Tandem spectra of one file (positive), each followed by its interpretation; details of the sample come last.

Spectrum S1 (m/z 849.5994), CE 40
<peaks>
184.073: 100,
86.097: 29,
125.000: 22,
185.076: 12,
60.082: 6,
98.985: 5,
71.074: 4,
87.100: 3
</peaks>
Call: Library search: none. No confident formula. By mass alone: 86.097 C5H12N+, 60.082 C3H10N+. The spectrum may be mixed. RT = 9.3 min

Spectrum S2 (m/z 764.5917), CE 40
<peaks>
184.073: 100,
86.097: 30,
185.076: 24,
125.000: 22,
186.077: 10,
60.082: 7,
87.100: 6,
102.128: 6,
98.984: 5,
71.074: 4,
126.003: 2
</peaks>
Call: Tentative composition C43H84NNaO6P+. This ion alone may not settle the call. The spectrum may be mixed. RT = 11.4 min.
Annotated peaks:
60.082 = C3H10N+
86.097 = C5H12N+
102.128 = C6H16N+

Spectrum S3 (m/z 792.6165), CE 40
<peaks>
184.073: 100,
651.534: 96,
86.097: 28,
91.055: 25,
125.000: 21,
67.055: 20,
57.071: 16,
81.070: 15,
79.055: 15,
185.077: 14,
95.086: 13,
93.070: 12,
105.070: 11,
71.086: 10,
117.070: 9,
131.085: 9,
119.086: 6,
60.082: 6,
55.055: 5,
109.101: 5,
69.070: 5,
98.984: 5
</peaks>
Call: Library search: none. No confident formula. By mass alone: 131.085 C10H11+, 119.086 C9H11+, 117.070 C9H9+, 109.101 C8H13+, 105.070 C8H9+, 95.086 C7H11+, 93.070 C7H9+, 91.055 C7H7+, 86.097 C5H12N+, 81.070 C6H9+, 79.055 C6H7+, 71.086 C5H11+, 67.055 C5H7+, 60.082 C3H10N+, 57.071 C4H9+, 55.055 C4H7+. Often a marker: 91.055 (benzyl or tropylium); isomers are possible. The spectrum may be mixed. RT = 10.1 min

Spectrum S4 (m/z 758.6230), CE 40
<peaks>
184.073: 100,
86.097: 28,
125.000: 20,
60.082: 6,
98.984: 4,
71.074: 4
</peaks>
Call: Likely the lipid SM 38:2;O2 (C43H85N2O6P, [M+H]+). The selected precursor is its M+1 isotope peak. The spectrum may be mixed. RT = 9.8 min

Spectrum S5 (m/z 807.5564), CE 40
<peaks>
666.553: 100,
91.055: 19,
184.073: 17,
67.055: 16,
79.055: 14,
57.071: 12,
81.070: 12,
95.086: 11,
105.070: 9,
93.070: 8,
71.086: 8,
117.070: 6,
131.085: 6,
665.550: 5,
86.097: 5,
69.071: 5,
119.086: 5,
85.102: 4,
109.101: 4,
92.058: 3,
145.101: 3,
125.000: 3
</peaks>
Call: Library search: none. No confident formula. By mass alone: 131.085 C10H11+, 117.070 C9H9+, 105.070 C8H9+, 95.086 C7H11+, 93.070 C7H9+, 91.055 C7H7+, 86.097 C5H12N+, 81.070 C6H9+, 79.055 C6H7+, 71.086 C5H11+, 67.055 C5H7+, 57.071 C4H9+. Often a marker: 91.055 (benzyl or tropylium); isomers are possible. The spectrum may be mixed. RT = 10.5 min

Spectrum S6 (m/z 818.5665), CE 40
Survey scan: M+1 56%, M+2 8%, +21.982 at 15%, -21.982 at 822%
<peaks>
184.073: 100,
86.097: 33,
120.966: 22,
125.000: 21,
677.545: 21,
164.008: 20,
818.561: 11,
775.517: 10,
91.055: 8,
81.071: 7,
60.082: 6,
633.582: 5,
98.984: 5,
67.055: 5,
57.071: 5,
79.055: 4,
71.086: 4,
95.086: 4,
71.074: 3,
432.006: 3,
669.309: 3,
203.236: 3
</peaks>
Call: Tentative composition C45H82NNaO8P+. Class: Glycerophospholipids. RT = 13.0 min.
Annotated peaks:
57.071 = C4H9+
60.082 = C3H10N+
67.055 = C5H7+
71.086 = C5H11+
79.055 = C6H7+
81.071 = C6H9+
86.097 = C5H12N+
91.055 = C7H7+
164.008 = C2H8NNaO4P+
775.517 = C42H75NNaO8P+•
818.561 = precursor

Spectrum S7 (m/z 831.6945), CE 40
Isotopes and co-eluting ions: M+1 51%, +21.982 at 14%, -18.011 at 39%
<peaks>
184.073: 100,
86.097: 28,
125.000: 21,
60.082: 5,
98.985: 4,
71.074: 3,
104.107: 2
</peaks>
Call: Tentative composition C47H96N2O7P+. This ion alone may not settle the call. RT = 12.9 min.
Annotated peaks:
60.082 = C3H10N+
86.097 = C5H12N+
125.000 = C2H6O4P+

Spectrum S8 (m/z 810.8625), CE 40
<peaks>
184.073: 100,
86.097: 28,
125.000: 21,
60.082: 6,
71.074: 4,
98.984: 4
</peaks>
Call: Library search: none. No confident formula. By mass alone: 86.097 C5H12N+, 60.082 C3H10N+. The spectrum may be mixed. RT = 9.1 min

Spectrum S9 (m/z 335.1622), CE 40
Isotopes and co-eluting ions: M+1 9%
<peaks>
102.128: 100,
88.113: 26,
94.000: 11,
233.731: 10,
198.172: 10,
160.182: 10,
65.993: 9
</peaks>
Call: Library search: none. No confident formula. By mass alone: 160.182 C8H22N3+, 102.128 C6H16N+, 88.113 C5H14N+. RT = 12.7 min

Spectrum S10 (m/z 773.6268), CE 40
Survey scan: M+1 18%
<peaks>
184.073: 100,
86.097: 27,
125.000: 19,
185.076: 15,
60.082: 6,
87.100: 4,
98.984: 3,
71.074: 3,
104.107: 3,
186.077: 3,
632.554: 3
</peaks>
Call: Likely the lipid PC O-36:2 (C44H86NO7P, [M+H]+). The selected precursor is its M+1 isotope peak. RT = 10.9 min

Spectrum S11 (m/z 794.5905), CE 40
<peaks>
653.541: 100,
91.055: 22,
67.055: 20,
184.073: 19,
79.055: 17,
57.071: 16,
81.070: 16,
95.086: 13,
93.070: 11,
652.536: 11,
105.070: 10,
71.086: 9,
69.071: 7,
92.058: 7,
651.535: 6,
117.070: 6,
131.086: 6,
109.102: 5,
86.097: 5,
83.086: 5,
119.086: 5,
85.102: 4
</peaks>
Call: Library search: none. No confident formula. By mass alone: 131.086 C10H11+, 117.070 C9H9+, 109.102 C8H13+, 105.070 C8H9+, 95.086 C7H11+, 93.070 C7H9+, 91.055 C7H7+, 86.097 C5H12N+, 81.070 C6H9+, 79.055 C6H7+, 71.086 C5H11+, 69.071 C5H9+, 67.055 C5H7+, 57.071 C4H9+. Often a marker: 91.055 (benzyl or tropylium); isomers are possible. The spectrum may be mixed. RT = 9.3 min

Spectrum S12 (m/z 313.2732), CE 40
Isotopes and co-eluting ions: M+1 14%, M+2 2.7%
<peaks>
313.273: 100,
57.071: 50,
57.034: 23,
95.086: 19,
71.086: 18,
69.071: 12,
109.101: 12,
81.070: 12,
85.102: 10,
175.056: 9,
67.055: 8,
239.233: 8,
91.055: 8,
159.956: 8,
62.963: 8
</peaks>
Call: Likely the lipid MG 16:0 (C19H38O4, [M+H-H2O]+). RT = 10.6 min.
Annotated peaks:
57.034 = C3H5O+
57.071 = C4H9+
67.055 = C5H7+
69.071 = C5H9+
71.086 = C5H11+
81.070 = C6H9+
85.102 = C6H13+
91.055 = C7H7+
95.086 = C7H11+
109.101 = C8H13+
313.273 = precursor

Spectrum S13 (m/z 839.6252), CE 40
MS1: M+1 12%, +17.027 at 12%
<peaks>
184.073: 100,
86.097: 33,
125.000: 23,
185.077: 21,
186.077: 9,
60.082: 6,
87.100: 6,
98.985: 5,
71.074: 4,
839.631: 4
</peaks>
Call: Tentative composition C45H89N2NaO8P+. This ion alone may not settle the call. RT = 10.4 min.
Annotated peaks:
60.082 = C3H10N+
86.097 = C5H12N+
839.631 = precursor

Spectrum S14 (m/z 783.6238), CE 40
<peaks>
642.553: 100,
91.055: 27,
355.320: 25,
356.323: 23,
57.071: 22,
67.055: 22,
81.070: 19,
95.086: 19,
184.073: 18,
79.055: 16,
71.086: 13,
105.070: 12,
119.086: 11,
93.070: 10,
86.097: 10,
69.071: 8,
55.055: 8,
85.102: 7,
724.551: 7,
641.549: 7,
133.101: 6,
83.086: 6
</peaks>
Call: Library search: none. No confident formula. By mass alone: 133.101 C10H13+, 119.086 C9H11+, 105.070 C8H9+, 95.086 C7H11+, 93.070 C7H9+, 91.055 C7H7+, 86.097 C5H12N+, 85.102 C6H13+, 83.086 C6H11+, 81.070 C6H9+, 79.055 C6H7+, 71.086 C5H11+, 69.071 C5H9+, 67.055 C5H7+, 57.071 C4H9+, 55.055 C4H7+. Often a marker: 91.055 (benzyl or tropylium); isomers are possible. The spectrum may be mixed. RT = 11.3 min

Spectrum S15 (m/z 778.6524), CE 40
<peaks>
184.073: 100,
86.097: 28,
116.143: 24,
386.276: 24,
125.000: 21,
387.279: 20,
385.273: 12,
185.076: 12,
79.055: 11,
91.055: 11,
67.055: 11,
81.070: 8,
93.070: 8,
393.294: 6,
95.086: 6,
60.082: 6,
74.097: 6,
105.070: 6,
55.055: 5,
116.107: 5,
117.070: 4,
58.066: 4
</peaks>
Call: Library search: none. No confident formula. By mass alone: 116.143 C7H18N+, 105.070 C8H9+, 95.086 C7H11+, 93.070 C7H9+, 91.055 C7H7+, 86.097 C5H12N+, 81.070 C6H9+, 79.055 C6H7+, 74.097 C4H12N+, 67.055 C5H7+, 60.082 C3H10N+. The spectrum may be mixed. RT = 9.9 min

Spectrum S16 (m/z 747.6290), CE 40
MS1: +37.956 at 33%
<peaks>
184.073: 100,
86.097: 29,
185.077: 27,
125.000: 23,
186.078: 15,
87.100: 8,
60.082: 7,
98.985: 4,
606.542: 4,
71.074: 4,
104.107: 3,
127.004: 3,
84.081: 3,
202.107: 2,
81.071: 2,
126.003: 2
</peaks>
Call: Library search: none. No confident formula. By mass alone: 86.097 C5H12N+, 60.082 C3H10N+. RT = 10.0 min

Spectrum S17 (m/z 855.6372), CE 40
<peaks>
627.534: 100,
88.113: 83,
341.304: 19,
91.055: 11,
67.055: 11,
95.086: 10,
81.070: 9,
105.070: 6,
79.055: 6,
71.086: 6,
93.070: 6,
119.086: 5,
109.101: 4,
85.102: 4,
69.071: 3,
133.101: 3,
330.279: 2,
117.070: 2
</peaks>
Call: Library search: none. No confident formula. By mass alone: 105.070 C8H9+, 95.086 C7H11+, 93.070 C7H9+, 91.055 C7H7+, 88.113 C5H14N+, 81.070 C6H9+, 79.055 C6H7+, 71.086 C5H11+, 67.055 C5H7+. The spectrum may be mixed. RT = 9.8 min

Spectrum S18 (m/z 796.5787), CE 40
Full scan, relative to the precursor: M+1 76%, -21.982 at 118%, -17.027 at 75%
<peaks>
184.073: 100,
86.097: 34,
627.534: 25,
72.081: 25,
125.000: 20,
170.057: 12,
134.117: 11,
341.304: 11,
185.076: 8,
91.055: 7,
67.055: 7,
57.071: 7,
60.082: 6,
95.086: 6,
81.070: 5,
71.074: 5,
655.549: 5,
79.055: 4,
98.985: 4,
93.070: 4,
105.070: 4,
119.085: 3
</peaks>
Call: Tentative composition C45H83NO8P+. RT = 9.6 min.
Annotated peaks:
57.071 = C4H9+
60.082 = C3H10N+
67.055 = C5H7+
72.081 = C4H10N+
79.055 = C6H7+
81.070 = C6H9+
86.097 = C5H12N+
91.055 = C7H7+
95.086 = C7H11+
98.985 = H4O4P+
125.000 = C2H6O4P+
134.117 = C6H16NO2+
170.057 = C4H13NO4P+
627.534 = C41H71O4+

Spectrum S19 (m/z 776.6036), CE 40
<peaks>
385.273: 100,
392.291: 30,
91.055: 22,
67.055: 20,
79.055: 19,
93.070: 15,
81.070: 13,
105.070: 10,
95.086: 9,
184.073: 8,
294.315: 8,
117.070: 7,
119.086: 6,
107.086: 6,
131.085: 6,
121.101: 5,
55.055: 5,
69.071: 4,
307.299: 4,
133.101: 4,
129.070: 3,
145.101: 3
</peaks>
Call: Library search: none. No confident formula. By mass alone: 131.085 C10H11+, 119.086 C9H11+, 117.070 C9H9+, 107.086 C8H11+, 105.070 C8H9+, 95.086 C7H11+, 93.070 C7H9+, 91.055 C7H7+, 81.070 C6H9+, 79.055 C6H7+, 67.055 C5H7+. Often a marker: 91.055 (benzyl or tropylium); isomers are possible. The spectrum may be mixed. RT = 10.5 min

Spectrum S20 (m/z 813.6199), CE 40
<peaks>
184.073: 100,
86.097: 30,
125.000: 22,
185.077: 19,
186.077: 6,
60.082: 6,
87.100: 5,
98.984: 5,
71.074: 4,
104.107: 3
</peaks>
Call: [M+H]+ of PC 38:3, C46H86NO8P. The selected precursor is its M+1 isotope peak. The spectrum may be mixed. RT = 11.6 min

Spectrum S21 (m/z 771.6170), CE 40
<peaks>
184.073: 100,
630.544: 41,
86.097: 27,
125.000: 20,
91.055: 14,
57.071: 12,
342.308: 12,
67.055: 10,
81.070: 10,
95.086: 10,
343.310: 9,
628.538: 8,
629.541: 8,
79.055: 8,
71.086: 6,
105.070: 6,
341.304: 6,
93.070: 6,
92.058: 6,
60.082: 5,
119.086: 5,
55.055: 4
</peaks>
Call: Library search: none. No confident formula. By mass alone: 119.086 C9H11+, 105.070 C8H9+, 95.086 C7H11+, 93.070 C7H9+, 91.055 C7H7+, 86.097 C5H12N+, 81.070 C6H9+, 79.055 C6H7+, 71.086 C5H11+, 67.055 C5H7+, 60.082 C3H10N+, 57.071 C4H9+. The spectrum may be mixed. RT = 9.8 min

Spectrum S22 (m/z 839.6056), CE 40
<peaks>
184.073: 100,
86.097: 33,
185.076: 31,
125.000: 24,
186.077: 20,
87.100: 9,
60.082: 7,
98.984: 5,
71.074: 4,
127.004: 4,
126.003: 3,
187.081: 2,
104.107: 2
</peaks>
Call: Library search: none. No confident formula. By mass alone: 86.097 C5H12N+, 60.082 C3H10N+. The spectrum may be mixed. RT = 9.2 min

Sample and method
Organism or sample type: Mus musculus
Mass spectrometer: Thermo Q Exactive Plus Orbitrap
Study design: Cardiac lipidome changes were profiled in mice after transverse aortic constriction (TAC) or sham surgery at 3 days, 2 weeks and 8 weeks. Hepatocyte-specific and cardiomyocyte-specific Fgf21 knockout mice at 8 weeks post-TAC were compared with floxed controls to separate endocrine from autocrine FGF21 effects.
Material: heart
Time: 2 weeks post-surgery
Genotype: Fgf21 floxed control (wild type)
Method: positive ion mode, reversed phase C18
Treatment: transverse aortic constriction
Study: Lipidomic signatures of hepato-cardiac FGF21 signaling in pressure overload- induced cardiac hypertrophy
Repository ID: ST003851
